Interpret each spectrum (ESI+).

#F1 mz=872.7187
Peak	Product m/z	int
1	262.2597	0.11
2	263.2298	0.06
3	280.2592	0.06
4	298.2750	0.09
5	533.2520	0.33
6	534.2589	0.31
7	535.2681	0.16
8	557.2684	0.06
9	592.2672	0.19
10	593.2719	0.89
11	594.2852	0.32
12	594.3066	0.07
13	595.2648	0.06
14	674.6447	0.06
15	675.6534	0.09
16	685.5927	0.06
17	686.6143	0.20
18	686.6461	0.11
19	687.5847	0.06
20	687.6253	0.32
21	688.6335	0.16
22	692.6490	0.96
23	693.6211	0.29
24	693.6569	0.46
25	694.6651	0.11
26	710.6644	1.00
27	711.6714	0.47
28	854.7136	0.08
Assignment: Probably HexCer 44:1;O4, C50H97NO10, as [M+H]+. This scan alone may not settle the call. (p = 0.87). It comes off at 5.8 min. Collision energy 20.

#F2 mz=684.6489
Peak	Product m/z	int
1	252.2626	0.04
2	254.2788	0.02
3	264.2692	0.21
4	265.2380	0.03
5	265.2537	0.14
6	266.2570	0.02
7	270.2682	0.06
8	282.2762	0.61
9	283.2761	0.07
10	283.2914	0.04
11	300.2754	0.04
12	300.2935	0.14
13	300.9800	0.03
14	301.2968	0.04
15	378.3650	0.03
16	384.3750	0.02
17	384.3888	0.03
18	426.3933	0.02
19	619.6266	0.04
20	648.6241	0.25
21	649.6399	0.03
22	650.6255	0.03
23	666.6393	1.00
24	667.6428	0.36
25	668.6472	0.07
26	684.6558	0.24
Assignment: Likely formula C42H85NO5 ([M+H]+, ion C42H86NO5+). Likely class: Sphingolipids. (p = 0.97). It comes off at 5.9 min. Collision energy 20.

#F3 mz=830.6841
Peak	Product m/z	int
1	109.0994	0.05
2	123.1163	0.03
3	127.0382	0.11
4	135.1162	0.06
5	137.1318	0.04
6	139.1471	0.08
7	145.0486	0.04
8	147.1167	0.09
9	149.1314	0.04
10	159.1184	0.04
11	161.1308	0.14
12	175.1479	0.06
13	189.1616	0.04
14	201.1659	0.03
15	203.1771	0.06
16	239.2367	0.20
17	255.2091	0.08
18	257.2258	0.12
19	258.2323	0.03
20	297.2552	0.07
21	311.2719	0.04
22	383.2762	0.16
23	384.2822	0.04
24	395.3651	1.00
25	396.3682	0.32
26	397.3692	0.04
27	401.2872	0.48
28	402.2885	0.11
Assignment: Tentatively 16:0-Glc-Stigmasterol, CCCCCCCCCCCCCCCC(=O)OCC1OC(OC2CCC3(C)C(=CCC4C3CCC3(C)C(C(C)C=CC(CC)C(C)C)CCC43)C2)C(O)C(O)C1O or a related isomer (C51H88O7, [M+NH4]+). Likely class: Steroids and steroid derivatives. (p = 0.56). It comes off at 5.9 min. Collision energy 20.
Possible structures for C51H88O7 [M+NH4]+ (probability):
  16:0-Glc-Stigmasterol, CCCCCCCCCCCCCCCC(=O)OCC1OC(OC2CCC3(C)C(=CCC4C3CCC3(C)C(C(C)C=CC(CC)C(C)C)CCC43)C2)C(O)C(O)C1O, p=0.56
  CCCCCCCCCCCCCCCCC(=O)OCC1OC(OC2CCC3(C)C(=CCC4C3CCC3(C)C(C(C)C=CC(C)C(C)C)CCC43)C2)C(O)C(O)C1O, p=0.07
  something else, p=0.37

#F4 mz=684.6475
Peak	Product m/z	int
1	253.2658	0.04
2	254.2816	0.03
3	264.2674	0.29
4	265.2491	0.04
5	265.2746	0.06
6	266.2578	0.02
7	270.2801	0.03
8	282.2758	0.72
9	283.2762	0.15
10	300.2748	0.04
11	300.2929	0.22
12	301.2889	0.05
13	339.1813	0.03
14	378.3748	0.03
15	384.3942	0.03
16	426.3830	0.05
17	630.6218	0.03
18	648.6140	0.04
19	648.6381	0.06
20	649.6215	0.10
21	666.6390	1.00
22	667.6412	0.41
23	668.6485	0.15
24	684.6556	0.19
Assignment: Likely formula C42H85NO5 ([M+H]+, ion C42H86NO5+). Likely class: Sphingolipids. (p = 0.97). It comes off at 5.9 min. Collision energy 20.

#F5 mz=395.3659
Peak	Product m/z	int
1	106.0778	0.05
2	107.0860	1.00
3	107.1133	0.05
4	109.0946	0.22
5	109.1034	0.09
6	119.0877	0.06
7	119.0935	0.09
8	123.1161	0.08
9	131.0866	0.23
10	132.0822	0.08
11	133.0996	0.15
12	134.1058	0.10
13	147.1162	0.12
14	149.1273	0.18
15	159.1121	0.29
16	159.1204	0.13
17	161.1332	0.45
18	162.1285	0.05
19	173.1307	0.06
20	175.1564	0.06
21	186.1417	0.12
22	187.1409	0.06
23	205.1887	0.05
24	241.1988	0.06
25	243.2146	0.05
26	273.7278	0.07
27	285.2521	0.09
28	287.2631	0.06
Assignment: Tentative composition C29H47+. Likely class: Steroids and steroid derivatives. May be an in-source fragment. (p = 0.82). It comes off at 5.9 min. Collision energy 20.

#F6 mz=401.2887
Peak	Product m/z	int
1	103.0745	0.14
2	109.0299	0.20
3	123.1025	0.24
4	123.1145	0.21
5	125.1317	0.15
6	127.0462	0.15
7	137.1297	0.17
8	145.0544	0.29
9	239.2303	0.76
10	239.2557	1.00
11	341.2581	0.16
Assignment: The ion is C22H41O6+. May be an in-source fragment. Some main peaks are unassigned, so the spectrum may be mixed. It comes off at 5.9 min. Collision energy 20.

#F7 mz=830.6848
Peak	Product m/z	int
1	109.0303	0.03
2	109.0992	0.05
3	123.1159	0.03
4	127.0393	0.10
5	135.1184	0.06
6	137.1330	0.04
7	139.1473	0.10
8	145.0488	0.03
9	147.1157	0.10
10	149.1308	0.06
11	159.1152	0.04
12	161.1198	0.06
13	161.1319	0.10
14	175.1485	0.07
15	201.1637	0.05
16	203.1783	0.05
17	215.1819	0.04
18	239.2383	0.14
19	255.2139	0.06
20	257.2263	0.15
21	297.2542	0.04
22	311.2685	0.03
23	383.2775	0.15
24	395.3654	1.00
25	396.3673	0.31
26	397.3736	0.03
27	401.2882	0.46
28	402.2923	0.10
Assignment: Tentatively 16:0-Glc-Stigmasterol, CCCCCCCCCCCCCCCC(=O)OCC1OC(OC2CCC3(C)C(=CCC4C3CCC3(C)C(C(C)C=CC(CC)C(C)C)CCC43)C2)C(O)C(O)C1O or a related isomer (C51H88O7, [M+NH4]+). Likely class: Steroids and steroid derivatives. (p = 0.56). It comes off at 5.9 min. Collision energy 20.
Possible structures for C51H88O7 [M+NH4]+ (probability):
  16:0-Glc-Stigmasterol, CCCCCCCCCCCCCCCC(=O)OCC1OC(OC2CCC3(C)C(=CCC4C3CCC3(C)C(C(C)C=CC(CC)C(C)C)CCC43)C2)C(O)C(O)C1O, p=0.56
  CCCCCCCCCCCCCCCCC(=O)OCC1OC(OC2CCC3(C)C(=CCC4C3CCC3(C)C(C(C)C=CC(C)C(C)C)CCC43)C2)C(O)C(O)C1O, p=0.07
  something else, p=0.37

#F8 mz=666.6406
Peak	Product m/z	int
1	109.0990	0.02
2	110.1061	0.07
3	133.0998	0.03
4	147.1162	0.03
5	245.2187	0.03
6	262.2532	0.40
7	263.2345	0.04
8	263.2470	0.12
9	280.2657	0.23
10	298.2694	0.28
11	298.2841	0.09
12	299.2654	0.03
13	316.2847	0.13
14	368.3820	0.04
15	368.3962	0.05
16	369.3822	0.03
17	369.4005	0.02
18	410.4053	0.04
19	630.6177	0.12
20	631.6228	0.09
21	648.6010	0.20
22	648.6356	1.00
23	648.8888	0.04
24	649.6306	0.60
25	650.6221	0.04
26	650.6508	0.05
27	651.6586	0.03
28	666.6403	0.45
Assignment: A weak lead: Cer 42:1;O3, C42H83NO4, [M+H]+. (p = 0.51). It comes off at 5.9 min. Collision energy 20.

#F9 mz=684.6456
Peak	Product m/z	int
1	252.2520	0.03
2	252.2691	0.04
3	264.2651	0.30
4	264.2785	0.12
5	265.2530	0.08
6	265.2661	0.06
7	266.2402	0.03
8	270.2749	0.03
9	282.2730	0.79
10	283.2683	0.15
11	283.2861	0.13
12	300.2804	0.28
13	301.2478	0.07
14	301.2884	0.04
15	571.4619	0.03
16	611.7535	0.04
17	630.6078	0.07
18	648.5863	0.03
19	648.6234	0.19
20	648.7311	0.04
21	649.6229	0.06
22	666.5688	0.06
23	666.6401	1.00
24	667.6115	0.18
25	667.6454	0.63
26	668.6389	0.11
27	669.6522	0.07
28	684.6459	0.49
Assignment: A weak lead: Cer 42:0;O4, C42H85NO5, [M+H]+. This scan alone may not settle the call. (p = 0.69). It comes off at 5.9 min. Collision energy 20.

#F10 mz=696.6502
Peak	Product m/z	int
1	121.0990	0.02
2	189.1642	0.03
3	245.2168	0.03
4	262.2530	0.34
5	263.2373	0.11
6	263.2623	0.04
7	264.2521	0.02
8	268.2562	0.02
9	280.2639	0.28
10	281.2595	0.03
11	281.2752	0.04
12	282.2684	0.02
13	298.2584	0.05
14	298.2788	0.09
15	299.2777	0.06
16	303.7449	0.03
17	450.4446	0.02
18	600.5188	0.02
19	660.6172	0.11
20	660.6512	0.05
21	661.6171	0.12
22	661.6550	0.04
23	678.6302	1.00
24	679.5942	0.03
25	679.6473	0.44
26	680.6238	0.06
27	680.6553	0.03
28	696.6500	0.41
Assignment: The ion is C43H86NO5+. Likely class: Sphingolipids. (p = 1.00). It comes off at 5.9 min. Collision energy 20.

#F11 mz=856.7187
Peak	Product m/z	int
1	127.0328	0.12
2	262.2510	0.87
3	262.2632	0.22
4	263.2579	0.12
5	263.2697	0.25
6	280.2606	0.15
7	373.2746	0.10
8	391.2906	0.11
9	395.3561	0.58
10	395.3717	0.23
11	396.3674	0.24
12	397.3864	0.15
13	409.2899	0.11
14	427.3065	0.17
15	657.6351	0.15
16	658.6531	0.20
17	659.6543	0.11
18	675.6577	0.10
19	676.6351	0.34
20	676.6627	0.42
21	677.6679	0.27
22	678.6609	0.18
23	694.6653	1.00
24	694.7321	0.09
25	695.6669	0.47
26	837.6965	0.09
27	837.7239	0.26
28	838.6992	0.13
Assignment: Tentative composition C50H98NO9+. This scan alone may not settle the call. (p = 0.73). It comes off at 5.9 min. Collision energy 20.

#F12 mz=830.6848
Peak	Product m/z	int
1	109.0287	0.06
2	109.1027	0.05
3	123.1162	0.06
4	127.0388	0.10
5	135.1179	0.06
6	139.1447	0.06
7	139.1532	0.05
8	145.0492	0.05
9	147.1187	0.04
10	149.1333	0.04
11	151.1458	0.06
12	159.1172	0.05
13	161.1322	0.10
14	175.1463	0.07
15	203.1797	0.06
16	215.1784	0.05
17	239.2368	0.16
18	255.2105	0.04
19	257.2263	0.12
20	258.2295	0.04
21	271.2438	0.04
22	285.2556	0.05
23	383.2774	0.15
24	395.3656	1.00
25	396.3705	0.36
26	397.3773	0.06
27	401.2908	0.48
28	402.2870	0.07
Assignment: Tentatively 16:0-Glc-Stigmasterol, CCCCCCCCCCCCCCCC(=O)OCC1OC(OC2CCC3(C)C(=CCC4C3CCC3(C)C(C(C)C=CC(CC)C(C)C)CCC43)C2)C(O)C(O)C1O or a related isomer (C51H88O7, [M+NH4]+). Likely class: Steroids and steroid derivatives. (p = 0.56). It comes off at 5.9 min. Collision energy 20.
Possible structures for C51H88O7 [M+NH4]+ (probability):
  16:0-Glc-Stigmasterol, CCCCCCCCCCCCCCCC(=O)OCC1OC(OC2CCC3(C)C(=CCC4C3CCC3(C)C(C(C)C=CC(CC)C(C)C)CCC43)C2)C(O)C(O)C1O, p=0.56
  CCCCCCCCCCCCCCCCC(=O)OCC1OC(OC2CCC3(C)C(=CCC4C3CCC3(C)C(C(C)C=CC(C)C(C)C)CCC43)C2)C(O)C(O)C1O, p=0.07
  something else, p=0.37

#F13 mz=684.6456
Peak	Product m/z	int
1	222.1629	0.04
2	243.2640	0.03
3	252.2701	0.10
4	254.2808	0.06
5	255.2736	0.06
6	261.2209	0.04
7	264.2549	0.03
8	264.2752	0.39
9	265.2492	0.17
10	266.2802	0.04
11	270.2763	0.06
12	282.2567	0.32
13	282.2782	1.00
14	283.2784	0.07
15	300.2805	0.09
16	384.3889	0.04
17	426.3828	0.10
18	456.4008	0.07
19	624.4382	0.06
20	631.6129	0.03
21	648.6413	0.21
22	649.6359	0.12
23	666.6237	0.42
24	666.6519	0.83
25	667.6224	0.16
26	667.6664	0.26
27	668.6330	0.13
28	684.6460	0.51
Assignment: The ion is C42H86NO5+. This scan alone may not settle the call. Some main peaks are unassigned, so the spectrum may be mixed. It comes off at 5.9 min. Collision energy 20.

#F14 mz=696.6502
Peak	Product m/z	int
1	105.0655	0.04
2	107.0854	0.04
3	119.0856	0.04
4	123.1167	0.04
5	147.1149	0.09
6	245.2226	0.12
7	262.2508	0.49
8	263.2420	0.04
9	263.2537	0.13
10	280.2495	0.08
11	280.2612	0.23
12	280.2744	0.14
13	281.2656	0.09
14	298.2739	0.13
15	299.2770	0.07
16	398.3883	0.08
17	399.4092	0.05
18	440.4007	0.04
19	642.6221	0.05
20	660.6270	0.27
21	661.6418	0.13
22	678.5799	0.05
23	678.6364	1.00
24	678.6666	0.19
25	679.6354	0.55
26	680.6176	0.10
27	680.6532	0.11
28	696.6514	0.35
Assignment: A weak lead: Cer 43:1;O4, C43H85NO5, [M+H]+. (p = 0.66). It comes off at 5.9 min. Collision energy 20.

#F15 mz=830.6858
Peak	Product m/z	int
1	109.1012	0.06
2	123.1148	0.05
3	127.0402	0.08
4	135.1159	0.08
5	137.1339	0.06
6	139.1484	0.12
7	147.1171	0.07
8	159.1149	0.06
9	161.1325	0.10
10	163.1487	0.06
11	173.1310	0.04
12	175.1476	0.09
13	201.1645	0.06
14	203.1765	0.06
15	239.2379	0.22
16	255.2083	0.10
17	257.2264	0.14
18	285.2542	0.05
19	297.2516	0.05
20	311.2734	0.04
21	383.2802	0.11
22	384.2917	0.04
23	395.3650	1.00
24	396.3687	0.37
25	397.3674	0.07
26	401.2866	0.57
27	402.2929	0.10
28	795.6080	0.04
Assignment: Tentatively 16:0-Glc-Stigmasterol, CCCCCCCCCCCCCCCC(=O)OCC1OC(OC2CCC3(C)C(=CCC4C3CCC3(C)C(C(C)C=CC(CC)C(C)C)CCC43)C2)C(O)C(O)C1O or a related isomer (C51H88O7, [M+NH4]+). Likely class: Steroids and steroid derivatives. (p = 0.56). It comes off at 6.0 min. Collision energy 20.
Possible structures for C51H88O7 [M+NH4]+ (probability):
  16:0-Glc-Stigmasterol, CCCCCCCCCCCCCCCC(=O)OCC1OC(OC2CCC3(C)C(=CCC4C3CCC3(C)C(C(C)C=CC(CC)C(C)C)CCC43)C2)C(O)C(O)C1O, p=0.56
  CCCCCCCCCCCCCCCCC(=O)OCC1OC(OC2CCC3(C)C(=CCC4C3CCC3(C)C(C(C)C=CC(C)C(C)C)CCC43)C2)C(O)C(O)C1O, p=0.07
  something else, p=0.37

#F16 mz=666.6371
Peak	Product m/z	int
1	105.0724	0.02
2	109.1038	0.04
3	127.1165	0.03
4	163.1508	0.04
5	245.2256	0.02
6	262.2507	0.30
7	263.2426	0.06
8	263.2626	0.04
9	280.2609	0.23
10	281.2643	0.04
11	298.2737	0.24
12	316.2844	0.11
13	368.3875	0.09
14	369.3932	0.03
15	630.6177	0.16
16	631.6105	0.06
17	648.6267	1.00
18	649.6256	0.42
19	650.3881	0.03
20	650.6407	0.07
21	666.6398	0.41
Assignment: A weak lead: Cer 42:1;O3, C42H83NO4, [M+H]+. (p = 0.53). It comes off at 6.0 min. Collision energy 20.

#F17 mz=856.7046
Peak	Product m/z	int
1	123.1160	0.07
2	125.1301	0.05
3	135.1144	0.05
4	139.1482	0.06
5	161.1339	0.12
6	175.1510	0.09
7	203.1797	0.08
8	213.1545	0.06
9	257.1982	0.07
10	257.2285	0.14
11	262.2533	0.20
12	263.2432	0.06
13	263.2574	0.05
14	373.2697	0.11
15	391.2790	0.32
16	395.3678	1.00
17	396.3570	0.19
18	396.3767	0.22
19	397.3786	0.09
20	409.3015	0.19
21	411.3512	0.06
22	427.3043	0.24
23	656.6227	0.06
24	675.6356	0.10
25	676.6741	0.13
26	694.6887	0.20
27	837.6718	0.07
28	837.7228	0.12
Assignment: Tentative composition C53H94NO7+. Likely class: Steroids and steroid derivatives. (p = 0.80). It comes off at 6.0 min. Collision energy 20.

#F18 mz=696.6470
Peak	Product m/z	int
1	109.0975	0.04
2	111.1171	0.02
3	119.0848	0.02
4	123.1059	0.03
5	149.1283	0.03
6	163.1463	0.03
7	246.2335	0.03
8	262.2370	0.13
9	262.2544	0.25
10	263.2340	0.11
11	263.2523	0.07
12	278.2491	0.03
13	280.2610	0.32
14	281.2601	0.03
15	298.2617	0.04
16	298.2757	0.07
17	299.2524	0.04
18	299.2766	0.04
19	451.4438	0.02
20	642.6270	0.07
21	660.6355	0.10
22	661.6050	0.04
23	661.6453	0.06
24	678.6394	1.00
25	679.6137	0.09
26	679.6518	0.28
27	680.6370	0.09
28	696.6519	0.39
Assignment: Likely formula C43H85NO5 ([M+H]+, ion C43H86NO5+). Likely class: Sphingolipids. (p = 0.95). It comes off at 6.0 min. Collision energy 20.

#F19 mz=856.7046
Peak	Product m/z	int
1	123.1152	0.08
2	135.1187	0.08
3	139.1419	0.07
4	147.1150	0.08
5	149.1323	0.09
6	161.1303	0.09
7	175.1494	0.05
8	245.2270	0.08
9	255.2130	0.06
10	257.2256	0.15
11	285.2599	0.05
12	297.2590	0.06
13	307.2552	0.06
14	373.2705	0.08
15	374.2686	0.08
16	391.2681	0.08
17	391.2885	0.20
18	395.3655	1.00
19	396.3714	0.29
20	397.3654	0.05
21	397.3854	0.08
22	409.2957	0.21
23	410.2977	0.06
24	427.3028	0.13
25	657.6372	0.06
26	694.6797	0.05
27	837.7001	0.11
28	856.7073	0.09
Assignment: Likely formula C53H90O7 ([M+NH4]+, ion C53H94NO7+). Likely class: Steroids and steroid derivatives. This scan alone may not settle the call. (p = 0.90). It comes off at 6.0 min. Collision energy 20.
Possible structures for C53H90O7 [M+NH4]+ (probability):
  CCCCCC=CCC=CCCCCCCCC(=O)OCC1OC(OC2CCC3(C)C(=CCC4C3CCC3(C)C(C(C)CCC(CC)C(C)C)CCC43)C2)C(O)C(O)C1O, p=0.30
  CCCCCCCCCC=CCCCCCCCC(=O)OCC1OC(OC2CCC3(C)C(=CCC4C3CCC3(C)C(C(C)C=CC(C)C(C)C)CCC43)C2)C(O)C(O)C1O, p=0.03
  something else, p=0.67

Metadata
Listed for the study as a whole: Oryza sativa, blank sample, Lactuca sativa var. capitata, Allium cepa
Instrument: Waters Xevo G2 Q-Tof
This injection: organism: Momordica charantia var. pavel; growth med: soil (promix and vermiculite); tissue: leaf, stem
Title: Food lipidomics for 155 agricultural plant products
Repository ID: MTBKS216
